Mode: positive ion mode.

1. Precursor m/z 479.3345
217.116 = 5%
221.116 = 7% [C11H18NaO3+]
223.092 = 5%
253.104 = 5% [C11H18NaO5+]
295.189 = 19% [C15H28NaO4+]
296.193 = 10%
321.201 = 17%
322.211 = 6%
323.221 = 9% [C19H31O4+]
337.238 = 15% [C20H33O4+]
477.234 = 6%
479.333 = 100% [C26H48NaO6+ precursor]
Assignment: Best ion formula, uncertain: C26H48NaO6+. Eluted at 328 s.

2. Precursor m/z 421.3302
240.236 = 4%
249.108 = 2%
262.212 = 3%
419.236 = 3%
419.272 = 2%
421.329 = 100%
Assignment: Composition C24H46NaO4+; not identified further. This ion alone may not settle the call. Eluted at 334 s.

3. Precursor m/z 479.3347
195.101 = 2% [C11H15O3+]
295.190 = 16% [C17H27O4+]
296.191 = 2%
307.190 = 2%
309.211 = 1%
321.204 = 33% [C17H30NaO4+]
322.207 = 6%
323.223 = 5%
324.225 = 2%
349.236 = 1%
351.253 = 3% [C21H35O4+]
477.290 = 1%
477.354 = 11%
479.335 = 100% [C26H48NaO6+ precursor]
Assignment: Best ion formula, uncertain: C26H48NaO6+. Eluted at 357 s.

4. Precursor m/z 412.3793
149.133 = 30% [C11H17+]
153.128 = 18% [C10H17O+]
159.137 = 30% [C9H19O2+]
163.148 = 25% [C12H19+]
167.143 = 10% [C11H19O+]
177.163 = 10% [C13H21+]
181.159 = 11% [C12H21O+]
219.211 = 68% [C16H27+]
220.214 = 12%
237.222 = 62% [C16H29O+]
254.249 = 100% [C16H32NO+]
255.246 = 20%
272.259 = 40% [C16H34NO2+]
273.262 = 10%
Assignment: Likely formula C25H49NO3 ([M+H]+, ion C25H50NO3+). Likely class: Fatty Acyls. Eluted at 331 s.
Chance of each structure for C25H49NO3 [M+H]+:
- CCCCCCCCCCCCCC(CC(N)=O)OC(=O)CCCCCCCC (in silico), p=0.14
- other, p=0.86

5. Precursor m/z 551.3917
155.068 = 4% [C6H12NaO3+]
165.049 = 2%
249.111 = 1%
255.119 = 1%
265.145 = 2%
269.136 = 42% [C12H22NaO5+]
270.141 = 7%
298.347 = 4%
299.359 = 1%
419.313 = 25% [C24H44NaO4+]
420.316 = 7%
548.427 = 4%
549.420 = 3%
551.392 = 100% [C30H56NaO7+ precursor]
Assignment: Likely formula C30H56O7 ([M+Na]+, ion C30H56NaO7+). Eluted at 368 s.

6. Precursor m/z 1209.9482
319.243 = 3%
337.253 = 10% [C24H33O+]
338.254 = 3%
411.326 = 100% [C28H43O2+]
412.329 = 27%
413.331 = 7%
429.337 = 17% [C28H45O3+]
430.336 = 5%
521.414 = 3%
569.460 = 3%
Assignment: Best ion formula, uncertain: C74H129O12+. This ion alone may not settle the call. Eluted at 355 s.

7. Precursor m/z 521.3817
323.220 = 8% [C17H32NaO4+]
324.220 = 1%
337.236 = 9%
351.251 = 12% [C19H36NaO4+]
352.255 = 2%
363.251 = 13% [C20H36NaO4+]
364.256 = 2%
365.267 = 9% [C20H38NaO4+]
366.271 = 3%
379.280 = 1%
380.283 = 1%
518.371 = 1%
519.402 = 2%
521.381 = 100% [C29H54NaO6+ precursor]
Assignment: Best ion formula, uncertain: C29H54NaO6+. Eluted at 372 s.

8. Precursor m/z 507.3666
165.086 = 2%
181.121 = 2%
295.188 = 13% [C15H28NaO4+]
296.192 = 2%
323.221 = 3% [C19H31O4+]
337.240 = 2%
349.236 = 10%
350.241 = 3%
351.252 = 6% [C21H35O4+]
365.267 = 16% [C20H38NaO4+]
366.272 = 3%
435.349 = 2%
505.385 = 4%
507.366 = 100% [C28H52NaO6+ precursor]
Assignment: Best ion formula, uncertain: C28H52NaO6+. Eluted at 358 s.

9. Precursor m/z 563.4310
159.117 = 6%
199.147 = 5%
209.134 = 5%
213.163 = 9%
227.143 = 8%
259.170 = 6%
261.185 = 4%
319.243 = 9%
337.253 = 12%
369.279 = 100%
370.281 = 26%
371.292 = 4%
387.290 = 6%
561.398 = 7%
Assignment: Composition C34H59O6+; not identified further. This scan alone may not settle the call. Much of the strong signal is not assigned to this ion. Eluted at 312 s.

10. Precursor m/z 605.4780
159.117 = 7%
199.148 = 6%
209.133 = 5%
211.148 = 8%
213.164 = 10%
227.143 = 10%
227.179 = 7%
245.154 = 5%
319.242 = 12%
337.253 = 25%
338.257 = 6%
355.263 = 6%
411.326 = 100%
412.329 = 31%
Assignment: Composition C37H65O6+; not identified further. This scan alone may not settle the call. Much of the strong signal is not assigned to this ion. Eluted at 354 s.

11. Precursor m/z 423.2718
151.070 = 1%
265.141 = 42% [C13H22NaO4+]
266.145 = 7%
295.188 = 18% [C15H28NaO4+]
296.193 = 3%
421.207 = 1%
423.272 = 100% [C22H40NaO6+ precursor]
Assignment: Best ion formula, uncertain: C22H40NaO6+. Eluted at 293 s.

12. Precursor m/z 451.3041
177.164 = 5% [C13H21+]
179.071 = 3%
195.177 = 3%
221.118 = 2% [C13H17O3+]
293.172 = 34% [C15H26NaO4+]
294.176 = 5%
295.188 = 14% [C15H28NaO4+]
323.215 = 8%
324.224 = 3%
449.250 = 4%
449.285 = 4%
449.327 = 4%
449.364 = 8%
451.304 = 100% [C24H44NaO6+ precursor]
Assignment: Best ion formula, uncertain: C24H44NaO6+. Eluted at 327 s.

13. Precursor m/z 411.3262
145.101 = 81% [C11H13+]
147.117 = 52% [C11H15+]
159.118 = 58% [C12H15+]
171.116 = 39% [C13H15+]
185.133 = 37% [C14H17+]
199.149 = 55% [C15H19+]
201.165 = 34% [C15H21+]
211.148 = 65% [C16H19+]
213.165 = 88%
227.145 = 31%
227.179 = 41% [C17H23+]
254.247 = 44%
337.253 = 40% [C24H33O+ (C4H10O lost)]
411.327 = 100% [C28H43O2+ precursor]
Assignment: Composition C28H43O2+; not identified further. This ion alone may not settle the call. Eluted at 354 s.

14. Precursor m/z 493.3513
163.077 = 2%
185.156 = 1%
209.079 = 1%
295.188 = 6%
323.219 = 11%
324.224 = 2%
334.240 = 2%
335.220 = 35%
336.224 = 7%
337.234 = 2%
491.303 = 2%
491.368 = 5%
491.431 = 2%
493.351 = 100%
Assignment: Composition C27H50NaO6+; not identified further. This scan alone may not settle the call. Eluted at 368 s.

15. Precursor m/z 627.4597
455.313 = 3%
469.329 = 100% [C28H46NaO4+]
470.332 = 30%
471.335 = 5%
487.340 = 6%
488.342 = 2%
627.459 = 93% [C37H64NaO6+ precursor]
Assignment: Best ion formula, uncertain: C37H64NaO6+. Eluted at 354 s.

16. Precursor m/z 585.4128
427.282 = 100% [C25H40NaO4+]
428.286 = 26%
429.289 = 5%
445.293 = 7%
585.413 = 78% [C34H58NaO6+ precursor]
Assignment: Likely formula C34H58O6 ([M+Na]+, ion C34H58NaO6+). This scan alone may not settle the call. Eluted at 311 s.
Chance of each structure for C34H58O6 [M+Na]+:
- CCC(C)(C)C(=O)OC1CCC2(C)C(C1)CC(O)C1C2CC(O)C2(C)C(C(C)CCC(=O)OC(C)(C)C)CCC12, p=0.29
- CCOC(C)OC(=O)CCC(C)C1CCC2C3C(O)CC4CC(OC(=O)C(C)(C)CC)CCC4(C)C3CCC12C, p=0.04
- CCOC(C)OC(=O)CCC(C)C1CCC2C3CCC4CC(OC(=O)C(C)(C)CC)CCC4(C)C3CC(O)C12C, p=0.03
- other, p=0.64

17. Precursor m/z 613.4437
455.313 = 100% [C27H44NaO4+]
456.317 = 29%
457.320 = 4%
473.323 = 7% [C27H46NaO5+]
613.444 = 89% [C36H62NaO6+ precursor]
Assignment: Best ion formula, uncertain: C36H62NaO6+. This scan alone may not settle the call. Eluted at 338 s.

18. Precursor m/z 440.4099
149.133 = 13% [C11H17+]
151.148 = 6% [C11H19+]
153.127 = 6% [C10H17O+]
156.139 = 7%
159.138 = 18% [C9H19O2+]
163.147 = 14% [C12H19+]
177.162 = 10%
184.169 = 9% [C11H22NO+]
247.243 = 25%
248.247 = 8%
265.254 = 27%
266.256 = 6%
282.280 = 100% [C18H36NO+]
283.283 = 20%
Assignment: Likely formula C27H53NO3 ([M+H]+, ion C27H54NO3+). Eluted at 363 s.

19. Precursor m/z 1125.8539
337.253 = 9% [C24H33O+]
338.256 = 2%
369.279 = 100% [C25H37O2+]
370.281 = 22%
371.286 = 5%
387.289 = 17% [C25H39O3+]
388.292 = 4%
527.410 = 4%
585.411 = 3%
Assignment: Likely formula C34H58O6 ([2M+H]+, ion C68H117O12+). This ion alone may not settle the call. Eluted at 311 s.

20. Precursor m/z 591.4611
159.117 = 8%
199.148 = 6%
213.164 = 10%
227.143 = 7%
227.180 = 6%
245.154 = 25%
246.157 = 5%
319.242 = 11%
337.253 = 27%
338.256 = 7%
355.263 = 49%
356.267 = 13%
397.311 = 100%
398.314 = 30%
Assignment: Likely formula C36H62O6 ([M+H]+, ion C36H63O6+). Much of the strong signal is not assigned to this ion. Eluted at 338 s.

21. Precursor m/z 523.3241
159.066 = 6% [C7H11O4+]
181.049 = 4% [C9H9O4+]
265.252 = 4% [C18H33O+]
269.138 = 4% [C14H21O5+]
365.266 = 15% [C20H38NaO4+]
366.269 = 3%
381.300 = 21% [C23H41O4+]
382.298 = 4%
403.281 = 11% [C23H40NaO4+]
404.282 = 5%
463.303 = 72% [C25H44NaO6+ (C2H4O2 lost)]
464.306 = 27%
465.307 = 5%
523.324 = 100% [C27H48NaO8+ precursor]
Assignment: [M+Na]+ of C27H48O8; a weak lead is 2,3-diacetyloxypropyl 12-acetyloxyoctadecanoate, CCCCCCC(CCCCCCCCCCC(=O)OCC(COC(C)=O)OC(C)=O)OC(C)=O or something close to it. Eluted at 308 s.
Chance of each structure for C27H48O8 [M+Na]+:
- 2,3-diacetyloxypropyl 12-acetyloxyoctadecanoate, CCCCCCC(CCCCCCCCCCC(=O)OCC(COC(C)=O)OC(C)=O)OC(C)=O, p=0.37
- 1,3-diacetyloxypropan-2-yl 12-acetyloxyoctadecanoate, CCCCCCC(CCCCCCCCCCC(=O)OC(COC(C)=O)COC(C)=O)OC(C)=O, p=0.07
- CCCCCCCC(CCCCCCCCCC(=O)OCC(COC(C)=O)OC(C)=O)OC(C)=O, p=0.06
- 2,3-diacetyloxypropyl 3-acetyloxyoctadecanoate, CCCCCCCCCCCCCCCC(CC(=O)OCC(COC(C)=O)OC(C)=O)OC(C)=O, p=0.03
- other, p=0.47

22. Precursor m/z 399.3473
149.132 = 46% [C11H17+]
153.126 = 16%
159.138 = 100% [C9H19O2+]
163.147 = 18%
167.143 = 15% [C11H19O+]
177.148 = 13% [C9H21O3+]
185.132 = 11% [C14H17+]
205.195 = 57% [C15H25+]
206.198 = 13%
213.163 = 10%
223.206 = 48% [C15H27O+]
240.232 = 14%
245.155 = 11%
355.266 = 17%
Assignment: Likely formula C24H46O4 ([M+H]+, ion C24H47O4+). Eluted at 336 s.
Chance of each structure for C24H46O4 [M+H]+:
- CCCCCCCCCCCCC(CC(=O)O)OC(=O)CCCCCCCC (in silico), p=0.11
- 15-hydroxy pentadecanoic acid-C9:0, CCCCCCCCC(=O)OCCCCCCCCCCCCCCC(=O)O, p=0.04
- 8-nonanoyloxypentadecanoic acid, CCCCCCCCC(=O)OC(CCCCCCC)CCCCCCC(=O)O, p=0.03
- other, p=0.82

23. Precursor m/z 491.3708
335.221 = 1%
335.260 = 1%
379.283 = 2% [C21H40NaO4+]
448.379 = 1%
449.324 = 14% [C25H46NaO5+ (C3H6 lost)]
450.331 = 3%
451.331 = 1%
457.330 = 1%
488.370 = 1%
489.363 = 1%
491.371 = 100% [C28H52NaO5+ precursor]
Assignment: Likely formula C28H52O5 ([M+Na]+, ion C28H52NaO5+). This ion alone may not settle the call. Eluted at 348 s.

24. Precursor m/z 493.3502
181.121 = 2% [C11H17O2+]
295.186 = 4%
323.219 = 9% [C17H32NaO4+]
324.221 = 3%
335.220 = 14% [C18H32NaO4+]
336.228 = 2%
337.235 = 13% [C18H34NaO4+]
338.234 = 2%
351.252 = 15% [C21H35O4+]
352.255 = 4%
421.330 = 3%
422.331 = 2%
491.332 = 2%
493.350 = 100% [C27H50NaO6+ precursor]
Assignment: Best ion formula, uncertain: C27H50NaO6+. Eluted at 343 s.

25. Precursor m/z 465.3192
181.120 = 2% [C9H18NaO2+]
195.098 = 2%
251.121 = 1%
295.189 = 26% [C15H28NaO4+]
296.191 = 3%
297.195 = 1%
307.188 = 41% [C16H28NaO4+]
308.192 = 9%
309.199 = 1%
463.338 = 8%
465.319 = 100% [C25H46NaO6+ precursor]
Assignment: Likely formula C25H46O6 ([M+Na]+, ion C25H46NaO6+). This scan alone may not settle the call. Eluted at 341 s.

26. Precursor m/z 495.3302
155.069 = 11% [C6H12NaO3+]
193.053 = 3%
197.079 = 4% [C8H14NaO4+]
207.101 = 4% [C12H15O3+]
209.075 = 4%
253.098 = 4%
269.137 = 49% [C12H22NaO5+]
270.137 = 7%
363.252 = 37% [C20H36NaO4+]
364.257 = 11%
377.300 = 3%
495.329 = 100% [C26H48NaO7+ precursor]
Assignment: Best ion formula, uncertain: C26H48NaO7+. Eluted at 300 s.

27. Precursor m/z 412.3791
149.133 = 12% [C11H17+]
153.127 = 5% [C10H17O+]
163.147 = 8%
167.144 = 3%
170.151 = 4%
177.164 = 4% [C13H21+]
209.080 = 6%
212.237 = 9% [C14H30N+]
219.211 = 27% [C16H27+]
237.221 = 26% [C16H29O+]
238.228 = 4%
254.248 = 100% [C16H32NO+]
255.251 = 19%
272.260 = 8%
Assignment: Likely formula C25H49NO3 ([M+H]+, ion C25H50NO3+). Eluted at 357 s.
Chance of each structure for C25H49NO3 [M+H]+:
- CCCCCCCCCCCCCC(CC(N)=O)OC(=O)CCCCCCCC (in silico), p=0.14
- other, p=0.86

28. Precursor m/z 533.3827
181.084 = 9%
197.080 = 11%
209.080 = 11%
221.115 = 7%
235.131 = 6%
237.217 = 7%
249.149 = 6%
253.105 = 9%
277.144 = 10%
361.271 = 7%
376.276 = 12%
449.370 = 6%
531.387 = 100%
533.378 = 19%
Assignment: Best ion formula, uncertain: C30H54NaO6+. This ion alone may not settle the call. Much of the strong signal is not assigned to this ion. Eluted at 368 s.

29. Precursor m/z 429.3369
145.102 = 40% [C11H13+]
159.117 = 38% [C12H15+]
185.133 = 32% [C14H17+]
199.149 = 26% [C15H19+]
209.133 = 23% [C16H17+]
211.148 = 49% [C16H19+]
213.165 = 35% [C16H21+]
227.144 = 32% [C16H19O+]
227.178 = 22%
245.155 = 22%
319.241 = 30%
337.253 = 42%
411.326 = 100% [C28H43O2+ (H2O lost)]
412.330 = 25%
Assignment: [M+H-2H2O]+ of C28H48O5; a weak lead is CC(C)COC(=O)CCC(C)C1CCC2C3C(O)CC4CC(O)CCC4(C)C3CC(O)C12C or something close to it. Likely class: Steroids and steroid derivatives. Eluted at 354 s.
Chance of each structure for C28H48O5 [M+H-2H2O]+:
- CC(C)COC(=O)CCC(C)C1CCC2C3C(O)CC4CC(O)CCC4(C)C3CC(O)C12C, p=0.24
- CCCCOC(=O)CCC(C)C1CCC2C3C(O)CC4CC(O)CCC4(C)C3CC(O)C12C, p=0.17
- CC(CCC(=O)OC(C)(C)C)C1CCC2C3C(O)CC4CC(O)CCC4(C)C3CC(O)C12C, p=0.16
- CCC(C)OC(=O)CCC(C)C1CCC2C3C(O)CC4CC(O)CCC4(C)C3CC(O)C12C, p=0.13
- CC(CCC(=O)O)C1CCC2C3C(O)CC4CC(O)CC(C(C)(C)C)C4(C)C3CC(O)C12C, p=0.04
- other, p=0.26

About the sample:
MS platform: maXis
Study design: Synthetic mixtures of acyl esters were made by esterification with fatty acids of different chain lengths and analysed by LC-MS/MS to create reference MS/MS spectra. These spectra support reverse metabolomics searches of public data. No biological comparison is designed.
Sample: material: synthetic acyl ester mixture with fatty acid C9:0; run type: standard; method: LC-MS/MS, maXis Q-ToF, positive mode
Title: Synthetic mixtures of acyl esters
Tags: acyl esters, lipid
